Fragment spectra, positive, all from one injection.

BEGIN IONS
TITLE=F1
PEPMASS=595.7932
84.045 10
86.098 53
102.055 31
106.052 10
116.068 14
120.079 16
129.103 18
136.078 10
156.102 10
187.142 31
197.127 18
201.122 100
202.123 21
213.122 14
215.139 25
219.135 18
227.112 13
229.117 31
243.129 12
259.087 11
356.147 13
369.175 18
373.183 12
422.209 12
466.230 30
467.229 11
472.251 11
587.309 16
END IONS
Small ions: 102.055 C4H8NO2+, 84.045 C4H6NO+. No formula scored well. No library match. Retention time: 4.0 min.

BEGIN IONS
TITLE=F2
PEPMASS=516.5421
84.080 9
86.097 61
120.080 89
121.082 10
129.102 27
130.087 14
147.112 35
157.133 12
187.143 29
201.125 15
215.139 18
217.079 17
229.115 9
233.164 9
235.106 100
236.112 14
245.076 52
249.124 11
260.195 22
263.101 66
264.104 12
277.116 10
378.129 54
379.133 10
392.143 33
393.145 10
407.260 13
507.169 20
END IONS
Small ions: 130.087 C6H12NO2+, 86.097 C5H12N+. Possible markers: 86.097 (leucine or isoleucine immonium). No formula scored well. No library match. Retention time: 4.4 min.

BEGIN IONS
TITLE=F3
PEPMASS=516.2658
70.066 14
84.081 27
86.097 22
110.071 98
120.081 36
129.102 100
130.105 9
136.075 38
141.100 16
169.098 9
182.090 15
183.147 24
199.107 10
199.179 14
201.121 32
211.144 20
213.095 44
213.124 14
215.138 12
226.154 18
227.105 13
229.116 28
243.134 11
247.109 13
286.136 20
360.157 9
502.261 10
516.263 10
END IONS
Small ions: 169.098 C8H13N2O2+, 120.081 C8H10N+, 110.071 C5H8N3+, 86.097 C5H12N+, 84.081 C5H10N+, 70.066 C4H8N+. Possible markers: 120.081 (phenylalanine immonium), 110.071 (histidine immonium), 86.097 (leucine or isoleucine immonium). No formula scored well. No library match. Retention time: 3.9 min.

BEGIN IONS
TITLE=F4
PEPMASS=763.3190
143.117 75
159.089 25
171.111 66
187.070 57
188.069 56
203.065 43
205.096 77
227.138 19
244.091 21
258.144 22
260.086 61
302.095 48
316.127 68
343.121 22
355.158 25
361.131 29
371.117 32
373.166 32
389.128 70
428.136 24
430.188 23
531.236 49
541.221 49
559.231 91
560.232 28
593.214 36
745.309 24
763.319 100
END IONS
Mass differences fit H2O to 745.309. No formula scored well. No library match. Retention time: 3.7 min.

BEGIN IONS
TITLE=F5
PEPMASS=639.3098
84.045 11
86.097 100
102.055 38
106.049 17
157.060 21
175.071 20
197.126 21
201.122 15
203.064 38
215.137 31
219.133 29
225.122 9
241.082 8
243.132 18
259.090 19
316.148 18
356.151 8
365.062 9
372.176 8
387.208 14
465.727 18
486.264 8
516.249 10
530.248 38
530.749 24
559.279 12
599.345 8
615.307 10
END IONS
Small ions: 102.055 C4H8NO2+, 86.097 C5H12N+, 84.045 C4H6NO+. Possible markers: 86.097 (leucine or isoleucine immonium). No formula scored well. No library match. Retention time: 3.9 min.

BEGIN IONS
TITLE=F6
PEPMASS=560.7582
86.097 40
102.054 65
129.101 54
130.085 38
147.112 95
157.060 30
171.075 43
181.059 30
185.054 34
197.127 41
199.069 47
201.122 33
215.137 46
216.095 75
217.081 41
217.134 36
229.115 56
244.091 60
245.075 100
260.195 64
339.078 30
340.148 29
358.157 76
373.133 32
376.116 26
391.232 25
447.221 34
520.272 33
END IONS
Small ions: 86.097 C5H12N+. Possible markers: 86.097 (leucine or isoleucine immonium). No formula scored well. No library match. Retention time: 3.7 min.

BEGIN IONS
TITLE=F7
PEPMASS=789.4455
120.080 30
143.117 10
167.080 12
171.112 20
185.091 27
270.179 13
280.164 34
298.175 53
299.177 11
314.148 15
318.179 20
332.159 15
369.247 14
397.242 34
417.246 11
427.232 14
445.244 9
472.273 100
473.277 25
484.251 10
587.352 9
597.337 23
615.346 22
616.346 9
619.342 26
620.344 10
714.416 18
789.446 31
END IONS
Mass differences fit C2H5NO2 to 714.416. No formula scored well. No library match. Retention time: 4.3 min.

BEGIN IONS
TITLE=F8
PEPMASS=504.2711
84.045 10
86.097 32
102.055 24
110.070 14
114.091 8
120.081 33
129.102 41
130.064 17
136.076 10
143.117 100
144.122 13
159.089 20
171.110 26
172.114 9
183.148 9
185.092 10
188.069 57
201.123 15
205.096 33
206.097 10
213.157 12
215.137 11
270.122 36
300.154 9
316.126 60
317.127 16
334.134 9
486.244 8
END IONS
Small ions: 136.076 C8H10NO+, 120.081 C8H10N+, 102.055 C4H8NO2+, 86.097 C5H12N+, 84.045 C4H6NO+. Possible markers: 120.081 (phenylalanine immonium), 86.097 (leucine or isoleucine immonium). No formula scored well. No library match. Retention time: 3.9 min.

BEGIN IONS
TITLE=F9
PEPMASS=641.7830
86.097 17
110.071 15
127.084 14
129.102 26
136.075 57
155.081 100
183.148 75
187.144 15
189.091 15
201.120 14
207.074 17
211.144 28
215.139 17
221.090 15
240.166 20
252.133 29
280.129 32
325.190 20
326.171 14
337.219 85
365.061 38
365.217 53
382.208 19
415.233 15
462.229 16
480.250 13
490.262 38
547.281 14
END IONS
Small ions: 110.071 C5H8N3+, 86.097 C5H12N+. Possible markers: 86.097 (leucine or isoleucine immonium). No formula scored well. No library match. Retention time: 4.0 min.

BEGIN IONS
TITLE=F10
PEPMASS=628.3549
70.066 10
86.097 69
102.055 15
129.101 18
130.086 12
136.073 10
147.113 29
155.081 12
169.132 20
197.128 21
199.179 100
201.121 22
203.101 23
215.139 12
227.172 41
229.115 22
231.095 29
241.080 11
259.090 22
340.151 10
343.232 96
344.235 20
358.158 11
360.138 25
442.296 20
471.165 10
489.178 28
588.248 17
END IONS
Small ions: 147.113 C6H15N2O2+, 102.055 C4H8NO2+, 86.097 C5H12N+, 70.066 C4H8N+. Possible markers: 86.097 (leucine or isoleucine immonium). No formula scored well. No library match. Retention time: 3.7 min.

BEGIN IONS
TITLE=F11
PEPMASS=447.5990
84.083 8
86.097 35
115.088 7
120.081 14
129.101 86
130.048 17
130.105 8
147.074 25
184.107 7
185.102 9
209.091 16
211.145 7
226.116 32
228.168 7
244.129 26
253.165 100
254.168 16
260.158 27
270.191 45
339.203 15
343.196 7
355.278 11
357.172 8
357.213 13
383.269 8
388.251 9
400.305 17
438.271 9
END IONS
Small ions: 120.081 C8H10N+, 86.097 C5H12N+. Possible markers: 86.097 (leucine or isoleucine immonium). No formula scored well. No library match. Retention time: 4.3 min.

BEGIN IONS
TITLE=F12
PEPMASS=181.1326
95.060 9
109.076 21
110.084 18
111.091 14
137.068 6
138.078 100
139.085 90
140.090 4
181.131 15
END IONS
Mass differences fit C3H6 to 139.085. Small ions: 138.078 C5H8N5+, 95.060 C5H7N2+. No formula scored well. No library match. Retention time: 3.9 min.

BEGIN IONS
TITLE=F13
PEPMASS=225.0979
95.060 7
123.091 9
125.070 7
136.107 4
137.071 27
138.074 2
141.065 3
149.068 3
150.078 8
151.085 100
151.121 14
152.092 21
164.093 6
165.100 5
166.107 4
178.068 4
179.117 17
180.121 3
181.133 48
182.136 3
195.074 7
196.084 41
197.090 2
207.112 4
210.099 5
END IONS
Small ions: 150.078 C6H8N5+, 95.060 C5H7N2+. No formula scored well. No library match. Retention time: 4.0 min.

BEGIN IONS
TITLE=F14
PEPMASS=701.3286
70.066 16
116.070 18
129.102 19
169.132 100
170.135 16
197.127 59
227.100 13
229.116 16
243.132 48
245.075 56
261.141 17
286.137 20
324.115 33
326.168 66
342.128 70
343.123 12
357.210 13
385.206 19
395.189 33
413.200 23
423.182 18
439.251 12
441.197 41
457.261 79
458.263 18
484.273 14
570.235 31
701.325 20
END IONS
No formula scored well. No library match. Retention time: 3.7 min.

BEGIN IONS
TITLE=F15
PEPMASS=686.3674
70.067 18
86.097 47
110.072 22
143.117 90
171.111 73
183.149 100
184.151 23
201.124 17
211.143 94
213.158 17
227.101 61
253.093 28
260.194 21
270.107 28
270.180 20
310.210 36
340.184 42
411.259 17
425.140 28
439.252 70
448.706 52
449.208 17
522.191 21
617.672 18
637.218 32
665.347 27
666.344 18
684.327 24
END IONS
Small ions: 86.097 C5H12N+. Possible markers: 86.097 (leucine or isoleucine immonium). No formula scored well. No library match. Retention time: 4.3 min.

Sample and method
Source given for the study: food metagenome
Acquired on: maXis
Study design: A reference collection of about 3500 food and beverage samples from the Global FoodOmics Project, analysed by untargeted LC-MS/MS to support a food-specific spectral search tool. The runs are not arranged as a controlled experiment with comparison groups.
Sample metadata: method: C18 RP-UHPLC, Bruker maXis Impact Q-TOF, positive mode LC-MS/MS; material: food and beverage; extract: ethanol
Dataset: Global Foodomics dataset 3500
Tags: food
Repository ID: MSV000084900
